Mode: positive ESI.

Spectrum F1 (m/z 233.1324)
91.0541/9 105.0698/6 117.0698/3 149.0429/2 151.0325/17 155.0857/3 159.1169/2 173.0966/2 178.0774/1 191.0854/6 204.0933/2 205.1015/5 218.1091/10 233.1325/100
Tentative composition C18H17+. Eluted at 10.3 min.
Peak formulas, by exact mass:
91.0541 C7H7+
105.0698 C8H9+
117.0698 C9H9+
155.0857 C12H11+ (C6H6 lost)
191.0854 C15H11+ (C3H6 lost)
204.0933 C16H12+•
205.1015 C16H13+ (C2H4 lost)
218.1091 C17H14+•
233.1325 C18H17+ (precursor)

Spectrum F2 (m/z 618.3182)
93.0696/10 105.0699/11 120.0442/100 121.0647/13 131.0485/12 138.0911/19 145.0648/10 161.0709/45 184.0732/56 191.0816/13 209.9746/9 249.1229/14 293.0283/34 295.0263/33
Low-mass fragments fit 138.0911 C8H12NO+, 121.0647 C8H9O+, 105.0699 C8H9+, 93.0696 C7H9+. Eluted at 10.7 min.

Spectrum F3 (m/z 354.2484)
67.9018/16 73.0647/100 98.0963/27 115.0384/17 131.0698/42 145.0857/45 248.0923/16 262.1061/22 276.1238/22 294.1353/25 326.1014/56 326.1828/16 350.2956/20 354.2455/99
Tentative composition C16H36NO7+. This ion alone may not settle the call. Eluted at 10.9 min.

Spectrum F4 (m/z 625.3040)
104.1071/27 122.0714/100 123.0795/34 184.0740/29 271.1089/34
Composition C26H50NaO15+; not identified further. This ion alone may not settle the call. Eluted at 9.5 min.

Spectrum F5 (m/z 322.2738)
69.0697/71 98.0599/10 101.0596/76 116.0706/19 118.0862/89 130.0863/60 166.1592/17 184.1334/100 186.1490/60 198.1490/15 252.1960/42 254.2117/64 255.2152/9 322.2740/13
Ion C20H36NO2+, likely [M+H]+ of C20H35NO2; structure open. Eluted at 10.0 min.
Peak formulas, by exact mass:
69.0697 C5H9+
98.0599 C5H8NO+
101.0596 C5H9O2+
116.0706 C5H10NO2+
118.0862 C5H12NO2+
130.0863 C6H12NO2+
166.1592 C11H20N+
184.1334 C10H18NO2+
186.1490 C10H20NO2+
198.1490 C11H20NO2+
252.1960 C15H26NO2+ (C5H10 lost)
254.2117 C15H28NO2+ (C5H8 lost)
322.2740 C20H36NO2+ (precursor)

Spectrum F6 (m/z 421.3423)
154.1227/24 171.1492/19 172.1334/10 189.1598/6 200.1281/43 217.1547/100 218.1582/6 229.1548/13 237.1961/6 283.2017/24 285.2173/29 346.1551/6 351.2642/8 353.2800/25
Tentative composition C25H45N2O3+. Eluted at 9.7 min.
Peak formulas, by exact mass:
154.1227 C9H16NO+
171.1492 C9H19N2O+
172.1334 C9H18NO2+
189.1598 C9H21N2O2+
200.1281 C10H18NO3+
217.1547 C10H21N2O3+
229.1548 C11H21N2O3+
237.1961 C14H25N2O+
283.2017 C15H27N2O3+
285.2173 C15H29N2O3+
351.2642 C20H35N2O3+ (C5H10 lost)
353.2800 C20H37N2O3+ (C5H8 lost)

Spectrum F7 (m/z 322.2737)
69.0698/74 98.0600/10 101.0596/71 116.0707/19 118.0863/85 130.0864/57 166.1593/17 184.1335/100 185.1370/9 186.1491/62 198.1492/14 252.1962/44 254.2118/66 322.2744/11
Ion C20H36NO2+, likely [M+H]+ of C20H35NO2; structure open. Eluted at 10.6 min.
Peak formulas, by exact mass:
69.0698 C5H9+
98.0600 C5H8NO+
101.0596 C5H9O2+
116.0707 C5H10NO2+
118.0863 C5H12NO2+
130.0864 C6H12NO2+
166.1593 C11H20N+
184.1335 C10H18NO2+
186.1491 C10H20NO2+
198.1492 C11H20NO2+
252.1962 C15H26NO2+ (C5H10 lost)
254.2118 C15H28NO2+ (C5H8 lost)
322.2744 C20H36NO2+ (precursor)

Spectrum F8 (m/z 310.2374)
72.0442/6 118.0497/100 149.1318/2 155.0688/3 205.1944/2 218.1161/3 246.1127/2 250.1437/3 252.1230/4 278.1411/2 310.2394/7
Ion C18H32NO3+, likely [M+H]+ of C18H31NO3; structure open. Eluted at 11.1 min.
Peak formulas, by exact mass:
72.0442 C3H6NO+
118.0497 C4H8NO3+
310.2394 C18H32NO3+ (precursor)
Structure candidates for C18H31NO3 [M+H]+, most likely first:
CC(C)=CCCC(C)=CCCC(C)=CCNC(CO)C(=O)O (in silico): 0.17
not listed: 0.83

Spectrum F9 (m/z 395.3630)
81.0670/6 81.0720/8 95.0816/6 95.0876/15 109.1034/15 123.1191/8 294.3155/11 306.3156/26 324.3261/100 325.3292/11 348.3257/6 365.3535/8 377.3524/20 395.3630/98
Tentative composition C24H47N2O2+. Eluted at 10.2 min.
Peak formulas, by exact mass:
294.3155 C20H40N+
306.3156 C21H40N+ (C3H7NO2 lost)
324.3261 C21H42NO+ (C3H5NO lost)
348.3257 C23H42NO+ (CH5NO lost)
365.3535 C23H45N2O+ (CH2O lost)
377.3524 C24H45N2O+ (H2O lost)
395.3630 C24H47N2O2+ (precursor)

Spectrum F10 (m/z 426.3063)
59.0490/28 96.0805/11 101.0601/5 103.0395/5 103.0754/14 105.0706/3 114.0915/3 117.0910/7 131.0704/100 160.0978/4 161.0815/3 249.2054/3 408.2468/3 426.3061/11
Tentative composition C20H44NO8+. Eluted at 10.2 min.
Peak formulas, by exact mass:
59.0490 C3H7O+
101.0601 C5H9O2+
103.0395 C4H7O3+
103.0754 C5H11O2+
117.0910 C6H13O2+
131.0704 C6H11O3+
426.3061 C20H44NO8+ (precursor)

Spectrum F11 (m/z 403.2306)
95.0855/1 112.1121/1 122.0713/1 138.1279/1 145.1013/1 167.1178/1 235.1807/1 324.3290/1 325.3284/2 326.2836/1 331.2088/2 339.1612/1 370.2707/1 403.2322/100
Tentative composition C24H35O3S+. A better scan would help confirm this. Eluted at 11.1 min.

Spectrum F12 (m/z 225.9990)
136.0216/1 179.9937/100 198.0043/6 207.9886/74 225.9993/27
Likely 2-(1,3-benzothiazol-2-ylsulfanyl)acetic acid, O=C(O)CSc1nc2ccccc2s1 (C9H7NO2S2, [M+H]+). Class: Benzothiazoles. Eluted at 10.4 min.
Peak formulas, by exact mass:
179.9937 C8H6NS2+ (CH2O2 lost)
198.0043 C8H8NOS2+ (CO lost)
207.9886 C9H6NOS2+ (H2O lost)
225.9993 C9H8NO2S2+ (precursor)
Structure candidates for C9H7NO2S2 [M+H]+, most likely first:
2-(1,3-benzothiazol-2-ylsulfanyl)acetic acid, O=C(O)CSc1nc2ccccc2s1: 0.79
not listed: 0.21

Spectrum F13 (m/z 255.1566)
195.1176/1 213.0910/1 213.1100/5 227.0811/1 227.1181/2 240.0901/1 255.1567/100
Tentative composition C12H24NaO4+. Eluted at 9.7 min.
Peak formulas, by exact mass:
213.1100 C9H18NaO4+ (C3H6 lost)
255.1567 C12H24NaO4+ (precursor)

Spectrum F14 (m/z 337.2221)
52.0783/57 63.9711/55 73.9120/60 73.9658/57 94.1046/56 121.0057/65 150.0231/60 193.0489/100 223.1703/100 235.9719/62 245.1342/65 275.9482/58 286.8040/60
Composition C16H33O7+; not identified further. A better scan would help confirm this. Eluted at 10.8 min.

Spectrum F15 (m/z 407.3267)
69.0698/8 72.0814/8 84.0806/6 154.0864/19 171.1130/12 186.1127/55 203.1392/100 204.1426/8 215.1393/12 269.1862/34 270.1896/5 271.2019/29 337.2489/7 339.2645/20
Tentative composition C24H43N2O3+. Eluted at 10.0 min.
Peak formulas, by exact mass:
69.0698 C5H9+
72.0814 C4H10N+
84.0806 C5H10N+
154.0864 C8H12NO2+
171.1130 C8H15N2O2+
186.1127 C9H16NO3+
203.1392 C9H19N2O3+
215.1393 C10H19N2O3+
269.1862 C14H25N2O3+
271.2019 C14H27N2O3+
337.2489 C19H33N2O3+ (C5H10 lost)
339.2645 C19H35N2O3+ (C5H8 lost)

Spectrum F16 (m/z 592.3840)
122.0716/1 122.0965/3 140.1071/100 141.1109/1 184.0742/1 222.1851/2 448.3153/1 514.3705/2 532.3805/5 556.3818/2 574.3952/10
Tentative composition C33H54NO8+. A better scan would help confirm this. Eluted at 10.0 min.
Peak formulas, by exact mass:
140.1071 C8H14NO+

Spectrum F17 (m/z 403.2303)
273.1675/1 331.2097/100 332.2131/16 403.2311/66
Ion C18H36NaO8+, likely [M+Na]+ of C18H36O8; structure open. Eluted at 10.3 min.
Peak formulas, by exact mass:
331.2097 C15H32NaO6+ (C3H4O2 lost)
403.2311 C18H36NaO8+ (precursor)
Structure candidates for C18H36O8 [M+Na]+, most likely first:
CC(O)COC(C)COC(C)COC(C)COC(C)COCCC(=O)O: 0.30
CCC(C)COCCOCCOCCOCCOCCOCCC(=O)O: 0.12
CC(O)COC(C)COC(C)COC(C)COC(C)COC(C)C(=O)O (in silico): 0.03
not listed: 0.55

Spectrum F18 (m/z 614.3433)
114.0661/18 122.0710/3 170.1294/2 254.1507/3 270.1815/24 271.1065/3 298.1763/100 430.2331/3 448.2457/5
Candidate ion formulas, none certain: C33H48N3O8+ 0.63. If right, neutral C33H47N3O8, [M+H]+. Assuming C33H48N3O8+: peaks explained: 298.1763 C14H24N3O4+, 270.1815 C13H24N3O3+, 114.0661 C4H8N3O+. Eluted at 9.3 min.

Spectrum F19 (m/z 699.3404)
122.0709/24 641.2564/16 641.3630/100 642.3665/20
Tentative composition C29H56NaO17+. A better scan would help confirm this. Eluted at 8.9 min.

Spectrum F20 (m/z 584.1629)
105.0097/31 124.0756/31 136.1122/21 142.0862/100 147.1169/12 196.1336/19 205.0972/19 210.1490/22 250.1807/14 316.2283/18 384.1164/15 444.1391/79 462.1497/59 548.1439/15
Low-mass fragments fit 147.1169 C11H15+, 142.0862 C7H12NO2+, 136.1122 C9H14N+, 124.0756 C7H10NO+. Eluted at 10.6 min.

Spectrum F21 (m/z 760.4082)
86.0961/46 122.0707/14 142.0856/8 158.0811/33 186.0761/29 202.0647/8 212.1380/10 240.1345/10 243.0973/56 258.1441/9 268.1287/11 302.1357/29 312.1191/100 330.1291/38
Tentative composition C33H58N7O13+. Eluted at 10.4 min.
Peak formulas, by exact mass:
86.0961 C5H12N+
122.0707 C6H8N3+
142.0856 C7H12NO2+
158.0811 C7H12NO3+
186.0761 C8H12NO4+
202.0647 C15H8N+
240.1345 C11H18N3O3+
243.0973 C10H15N2O5+
258.1441 C11H20N3O4+
268.1287 C12H18N3O4+
302.1357 C13H16N7O2+
312.1191 C13H18N3O6+
330.1291 C13H20N3O7+

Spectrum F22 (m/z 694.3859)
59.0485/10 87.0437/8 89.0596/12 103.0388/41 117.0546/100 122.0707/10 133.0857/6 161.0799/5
Tentatively COC(=O)COCCOCCOCCOCCOCCOCCOCCOCCOCCOCCOCCOCCOCC(=O)O (C29H56O17, [M+NH4]+). Class: Carboxylic acids and derivatives. Eluted at 8.9 min.
Peak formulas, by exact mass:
59.0485 C3H7O+
87.0437 C4H7O2+
89.0596 C4H9O2+
103.0388 C4H7O3+
117.0546 C5H9O3+
133.0857 C6H13O3+
161.0799 C7H13O4+
Structure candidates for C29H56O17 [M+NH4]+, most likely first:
COC(=O)COCCOCCOCCOCCOCCOCCOCCOCCOCCOCCOCCOCCOCC(=O)O: 0.61
not listed: 0.39

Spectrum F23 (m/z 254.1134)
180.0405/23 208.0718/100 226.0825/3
Ion C11H16N3O4+, likely [M+H]+ of C11H15N3O4; structure open. Eluted at 10.8 min.
Peak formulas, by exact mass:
180.0405 C7H6N3O3+ (C4H10O lost)
208.0718 C9H10N3O3+ (C2H6O lost)
Structure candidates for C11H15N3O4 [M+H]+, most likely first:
diethyl 2-[(1H-pyrazol-5-ylamino)methylidene]propanedioate, CCOC(=O)C(=CNc1ccn[nH]1)C(=O)OCC: 0.06
diethyl 2,6-diaminopyridine-3,5-dicarboxylate, CCOC(=O)c1cc(C(=O)OCC)c(N)nc1N: 0.05
not listed: 0.89

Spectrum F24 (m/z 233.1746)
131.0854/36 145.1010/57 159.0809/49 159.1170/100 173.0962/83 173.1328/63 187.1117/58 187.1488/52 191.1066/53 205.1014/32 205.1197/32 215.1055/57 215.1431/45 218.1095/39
No confident match or formula. Eluted at 9.4 min.

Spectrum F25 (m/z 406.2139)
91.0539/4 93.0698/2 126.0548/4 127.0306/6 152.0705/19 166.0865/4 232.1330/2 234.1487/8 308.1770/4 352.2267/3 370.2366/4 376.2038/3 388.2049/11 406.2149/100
Losses from the precursor: CH2O to 376.2038, HCl to 370.2366. Low-mass fragments fit 166.0865 C9H12NO2+, 152.0705 C8H10NO2+, 126.0548 C6H8NO2+, 93.0698 C7H9+, 91.0539 C7H7+. Often a marker: 91.0539 (benzyl or tropylium); isomers are possible. Eluted at 9.1 min.

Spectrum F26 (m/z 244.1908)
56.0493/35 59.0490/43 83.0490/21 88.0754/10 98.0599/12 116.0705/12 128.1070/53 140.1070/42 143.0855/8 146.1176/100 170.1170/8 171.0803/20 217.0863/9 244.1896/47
Tentatively CC(C)(O)CON1C(C)(C)CC(=O)CC1(C)C (C13H25NO3, [M+H]+). Eluted at 9.9 min.
Peak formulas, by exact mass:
56.0493 C3H6N+
59.0490 C3H7O+
83.0490 C5H7O+
88.0754 C4H10NO+
98.0599 C5H8NO+
116.0705 C5H10NO2+
128.1070 C7H14NO+
140.1070 C8H14NO+
146.1176 C7H16NO2+ (C6H10O lost)
170.1170 C9H16NO2+ (C4H10O lost)
244.1896 C13H26NO3+ (precursor)
Structure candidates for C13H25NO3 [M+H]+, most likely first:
CC(C)(O)CON1C(C)(C)CC(=O)CC1(C)C: 0.63
CC(C)(O)CON1CCC(=O)C(C)(C)C1(C)C: 0.07
not listed: 0.30

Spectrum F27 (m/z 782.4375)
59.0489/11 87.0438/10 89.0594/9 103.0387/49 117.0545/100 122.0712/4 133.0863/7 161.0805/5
Tentatively COC(=O)COCCOCCOCCOCCOCCOCCOCCOCCOCCOCCOCCOCCOCCOCCOCC(=O)O (C33H64O19, [M+NH4]+). Class: Carboxylic acids and derivatives. Eluted at 9.4 min.
Peak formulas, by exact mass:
59.0489 C3H7O+
87.0438 C4H7O2+
89.0594 C4H9O2+
103.0387 C4H7O3+
117.0545 C5H9O3+
133.0863 C6H13O3+
161.0805 C7H13O4+
Structure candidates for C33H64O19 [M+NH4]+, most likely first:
COC(=O)COCCOCCOCCOCCOCCOCCOCCOCCOCCOCCOCCOCCOCCOCCOCC(=O)O: 0.66
not listed: 0.34

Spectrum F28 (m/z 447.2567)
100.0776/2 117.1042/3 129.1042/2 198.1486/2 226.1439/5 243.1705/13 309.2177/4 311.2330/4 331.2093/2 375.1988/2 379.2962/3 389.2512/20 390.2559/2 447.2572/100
Ion C20H40NaO9+, likely [M+Na]+ of C20H40O9; structure open. Eluted at 10.7 min.

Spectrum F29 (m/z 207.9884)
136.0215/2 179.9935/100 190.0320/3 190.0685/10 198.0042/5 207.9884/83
Likely 2-(1,3-benzothiazol-2-ylsulfanyl)acetic acid, O=C(O)CSc1nc2ccccc2s1 (C9H7NO2S2, [M+H-H2O]+). Class: Benzothiazoles. Eluted at 10.6 min.
Peak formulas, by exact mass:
179.9935 C8H6NS2+ (CO lost)
207.9884 C9H6NOS2+ (precursor)
Structure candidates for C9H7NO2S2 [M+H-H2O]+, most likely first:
2-(1,3-benzothiazol-2-ylsulfanyl)acetic acid, O=C(O)CSc1nc2ccccc2s1: 0.79
not listed: 0.21

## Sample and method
Source given for the study: environmental samples
MS platform: Q Exactive
Preparation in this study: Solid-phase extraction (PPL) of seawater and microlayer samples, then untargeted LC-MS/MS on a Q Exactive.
Extract: solid-phase extraction (PPL)
Setting: seaspray mesocosm
Material: total organic matter
Data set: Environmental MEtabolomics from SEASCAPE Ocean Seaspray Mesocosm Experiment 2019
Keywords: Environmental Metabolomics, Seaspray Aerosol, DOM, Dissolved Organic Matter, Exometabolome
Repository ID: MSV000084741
